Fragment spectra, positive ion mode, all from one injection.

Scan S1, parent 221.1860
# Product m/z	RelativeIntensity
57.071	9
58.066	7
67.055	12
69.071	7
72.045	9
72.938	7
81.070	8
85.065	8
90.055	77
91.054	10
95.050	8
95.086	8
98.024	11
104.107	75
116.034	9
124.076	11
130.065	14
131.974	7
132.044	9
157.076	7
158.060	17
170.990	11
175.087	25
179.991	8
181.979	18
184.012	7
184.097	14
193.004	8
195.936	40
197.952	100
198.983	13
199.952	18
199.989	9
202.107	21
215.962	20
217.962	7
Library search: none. No confident formula. Small ions: 104.107 C5H14NO+, 90.055 C3H8NO2+, 85.065 C5H9O+, 58.066 C3H8N+, 57.071 C4H9+. RT 0.3 min.

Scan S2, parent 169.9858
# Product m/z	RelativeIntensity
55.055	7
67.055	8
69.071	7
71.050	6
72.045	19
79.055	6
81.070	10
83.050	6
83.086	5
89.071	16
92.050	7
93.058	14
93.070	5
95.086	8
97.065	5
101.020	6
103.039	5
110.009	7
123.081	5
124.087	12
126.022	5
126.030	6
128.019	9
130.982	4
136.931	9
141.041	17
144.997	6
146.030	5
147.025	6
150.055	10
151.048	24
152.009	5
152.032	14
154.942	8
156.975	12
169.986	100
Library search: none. No confident formula. RT 0.3 min.

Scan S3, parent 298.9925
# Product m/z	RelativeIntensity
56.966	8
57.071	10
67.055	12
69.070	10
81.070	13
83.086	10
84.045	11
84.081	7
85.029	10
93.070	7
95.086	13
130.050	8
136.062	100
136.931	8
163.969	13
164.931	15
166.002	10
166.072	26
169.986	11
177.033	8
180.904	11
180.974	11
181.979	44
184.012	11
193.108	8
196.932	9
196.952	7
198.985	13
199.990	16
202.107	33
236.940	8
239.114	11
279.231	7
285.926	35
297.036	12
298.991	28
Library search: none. No confident formula. Small ions: 95.086 C7H11+, 93.070 C7H9+, 85.029 C4H5O2+, 84.081 C5H10N+, 84.045 C4H6NO+, 83.086 C6H11+, 81.070 C6H9+, 69.070 C5H9+, 67.055 C5H7+, 57.071 C4H9+. RT 0.3 min.

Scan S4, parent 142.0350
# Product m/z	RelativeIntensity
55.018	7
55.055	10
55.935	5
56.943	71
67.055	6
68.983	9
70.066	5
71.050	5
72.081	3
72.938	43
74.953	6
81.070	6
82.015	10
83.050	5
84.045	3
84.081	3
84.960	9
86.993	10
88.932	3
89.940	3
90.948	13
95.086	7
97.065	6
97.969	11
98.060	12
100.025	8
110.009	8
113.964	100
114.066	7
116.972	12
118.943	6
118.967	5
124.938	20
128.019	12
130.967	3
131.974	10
Likely inorganic or metal-containing ion. A better scan would help confirm this. Estimated probability 0.78. RT 0.3 min.

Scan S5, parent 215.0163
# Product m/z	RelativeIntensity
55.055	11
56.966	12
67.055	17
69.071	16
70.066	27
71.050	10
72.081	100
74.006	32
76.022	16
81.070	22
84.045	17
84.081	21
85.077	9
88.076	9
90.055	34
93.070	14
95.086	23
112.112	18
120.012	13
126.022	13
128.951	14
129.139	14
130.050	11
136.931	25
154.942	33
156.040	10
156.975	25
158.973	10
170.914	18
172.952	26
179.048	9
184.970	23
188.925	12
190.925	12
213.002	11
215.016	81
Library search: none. No confident formula. RT 0.3 min.

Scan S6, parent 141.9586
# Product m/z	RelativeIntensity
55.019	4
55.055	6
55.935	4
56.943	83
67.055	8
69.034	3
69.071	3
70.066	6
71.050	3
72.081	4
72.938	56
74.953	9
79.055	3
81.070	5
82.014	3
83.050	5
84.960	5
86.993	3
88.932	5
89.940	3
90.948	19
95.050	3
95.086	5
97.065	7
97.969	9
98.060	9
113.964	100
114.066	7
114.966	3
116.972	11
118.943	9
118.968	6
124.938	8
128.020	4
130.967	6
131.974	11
Likely inorganic or metal-containing ion. Estimated probability 0.80. RT 0.3 min.

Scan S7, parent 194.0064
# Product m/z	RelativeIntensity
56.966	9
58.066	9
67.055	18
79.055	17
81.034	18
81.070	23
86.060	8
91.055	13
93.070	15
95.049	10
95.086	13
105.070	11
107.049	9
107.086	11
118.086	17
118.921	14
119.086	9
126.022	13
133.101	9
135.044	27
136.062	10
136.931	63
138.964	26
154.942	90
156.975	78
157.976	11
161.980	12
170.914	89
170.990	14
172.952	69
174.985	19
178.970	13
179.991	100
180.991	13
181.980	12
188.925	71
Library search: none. No confident formula. Neutral losses: CH4O to 161.980. RT 0.3 min.

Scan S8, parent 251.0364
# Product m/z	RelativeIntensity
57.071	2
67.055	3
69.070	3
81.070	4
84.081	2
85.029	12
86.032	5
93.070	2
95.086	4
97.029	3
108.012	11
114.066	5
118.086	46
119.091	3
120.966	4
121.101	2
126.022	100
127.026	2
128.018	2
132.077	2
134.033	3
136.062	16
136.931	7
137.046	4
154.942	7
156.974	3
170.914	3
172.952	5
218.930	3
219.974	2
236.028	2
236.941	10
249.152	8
The ion at 126.022 would be the monomer if this is a proton-bound dimer. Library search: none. No confident formula. Small ions: 85.029 C4H5O2+. RT 0.3 min.

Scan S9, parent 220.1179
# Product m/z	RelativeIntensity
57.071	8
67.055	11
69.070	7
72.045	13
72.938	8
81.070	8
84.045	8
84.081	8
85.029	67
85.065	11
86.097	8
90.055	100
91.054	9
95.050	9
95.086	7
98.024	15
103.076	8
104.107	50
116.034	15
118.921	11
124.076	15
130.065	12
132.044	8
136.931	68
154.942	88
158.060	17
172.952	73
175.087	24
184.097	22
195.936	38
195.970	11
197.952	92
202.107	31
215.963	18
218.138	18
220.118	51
Likely pantothenic acid, CC(C)(CO)C(O)C(=O)NCCC(=O)O (C9H17NO5, [M+H]+). Some main peaks are unassigned, so the spectrum may be mixed. RT 0.3 min.

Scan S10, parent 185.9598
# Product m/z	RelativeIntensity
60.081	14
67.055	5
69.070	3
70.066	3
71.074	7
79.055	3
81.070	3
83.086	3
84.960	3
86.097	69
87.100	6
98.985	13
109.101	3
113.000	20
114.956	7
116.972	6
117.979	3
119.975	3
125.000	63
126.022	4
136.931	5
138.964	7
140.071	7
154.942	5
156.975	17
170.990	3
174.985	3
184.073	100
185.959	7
Likely inorganic or metal-containing ion. A better scan would help confirm this. Estimated probability 0.78. RT 0.3 min.

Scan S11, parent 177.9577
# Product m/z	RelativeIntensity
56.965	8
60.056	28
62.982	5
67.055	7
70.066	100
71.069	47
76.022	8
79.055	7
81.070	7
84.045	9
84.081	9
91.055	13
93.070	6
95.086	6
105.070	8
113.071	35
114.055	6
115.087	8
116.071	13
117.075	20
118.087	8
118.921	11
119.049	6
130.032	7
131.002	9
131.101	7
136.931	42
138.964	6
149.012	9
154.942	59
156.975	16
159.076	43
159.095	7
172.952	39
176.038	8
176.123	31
Likely inorganic or metal-containing ion. A better scan would help confirm this. Estimated probability 0.78. RT 0.3 min.

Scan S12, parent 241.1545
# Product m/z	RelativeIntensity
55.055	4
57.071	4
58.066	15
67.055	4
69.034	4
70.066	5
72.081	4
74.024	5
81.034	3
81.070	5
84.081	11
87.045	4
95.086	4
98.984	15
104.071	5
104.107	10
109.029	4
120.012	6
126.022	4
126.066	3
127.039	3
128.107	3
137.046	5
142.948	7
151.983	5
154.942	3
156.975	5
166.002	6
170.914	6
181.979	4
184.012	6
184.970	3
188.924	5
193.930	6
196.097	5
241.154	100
Tentative composition C12H21N2O3+. A better scan would help confirm this. Estimated probability 0.82. RT 0.3 min.
Annotated peaks: 241.154 precursor; 196.097 C10H14NO3+ (loss of C2H7N); 128.107 C7H14NO+; 127.039 C6H7O3+; 109.029 C6H5O2+; 104.107 C5H14NO+; 104.071 C4H10NO2+; 95.086 C7H11+; 87.045 C4H7O2+; 84.081 C5H10N+; 81.070 C6H9+; 81.034 C5H5O+; 74.024 C2H4NO2+; 72.081 C4H10N+; 70.066 C4H8N+; 69.034 C4H5O+; 67.055 C5H7+; 58.066 C3H8N+; 57.071 C4H9+; 55.055 C4H7+

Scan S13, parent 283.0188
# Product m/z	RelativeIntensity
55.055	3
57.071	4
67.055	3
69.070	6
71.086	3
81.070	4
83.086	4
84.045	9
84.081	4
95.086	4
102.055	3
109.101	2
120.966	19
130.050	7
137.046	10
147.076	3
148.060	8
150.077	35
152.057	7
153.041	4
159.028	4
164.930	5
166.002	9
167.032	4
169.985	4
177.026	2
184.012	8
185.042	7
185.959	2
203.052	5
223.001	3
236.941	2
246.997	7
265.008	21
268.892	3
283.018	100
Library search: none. No confident formula. Neutral losses: H3PO4 to 185.042, C6H10O5 to 120.966. Small ions: 81.070 C6H9+, 71.086 C5H11+, 69.070 C5H9+, 67.055 C5H7+, 57.071 C4H9+, 55.055 C4H7+. RT 0.3 min.

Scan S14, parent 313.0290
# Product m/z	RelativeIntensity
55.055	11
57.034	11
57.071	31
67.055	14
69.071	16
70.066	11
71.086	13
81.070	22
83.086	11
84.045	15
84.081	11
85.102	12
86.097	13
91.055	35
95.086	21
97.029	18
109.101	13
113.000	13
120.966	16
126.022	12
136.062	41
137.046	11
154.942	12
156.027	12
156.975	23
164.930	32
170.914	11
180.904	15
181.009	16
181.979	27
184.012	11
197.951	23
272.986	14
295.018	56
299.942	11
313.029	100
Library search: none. No confident formula. Small ions: 109.101 C8H13+, 97.029 C5H5O2+, 95.086 C7H11+, 91.055 C7H7+, 86.097 C5H12N+, 85.102 C6H13+, 84.081 C5H10N+, 84.045 C4H6NO+, 83.086 C6H11+, 81.070 C6H9+, 71.086 C5H11+, 70.066 C4H8N+, 69.071 C5H9+, 67.055 C5H7+, 57.071 C4H9+, 57.034 C3H5O+, 55.055 C4H7+. RT 0.3 min.

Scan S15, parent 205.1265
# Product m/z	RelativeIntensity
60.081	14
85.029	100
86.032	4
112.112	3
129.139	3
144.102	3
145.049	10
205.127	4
Ion formula C9H18NO4+; adduct and structure open. What was isolated is the M+1 isotope of that ion. Estimated probability 0.98. RT 0.3 min.

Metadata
Sample origin: Mus musculus
Instrument: Q Exactive
Study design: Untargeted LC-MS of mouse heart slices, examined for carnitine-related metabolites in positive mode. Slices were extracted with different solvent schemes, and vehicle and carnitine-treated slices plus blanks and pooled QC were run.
Treatment: vehicle
Extract: methanol-water (1:1)
Latitude and longitude as deposited: 35.19 N, 97.44 W
Method: C8 column, positive mode, Q Exactive
Material: heart slices
Data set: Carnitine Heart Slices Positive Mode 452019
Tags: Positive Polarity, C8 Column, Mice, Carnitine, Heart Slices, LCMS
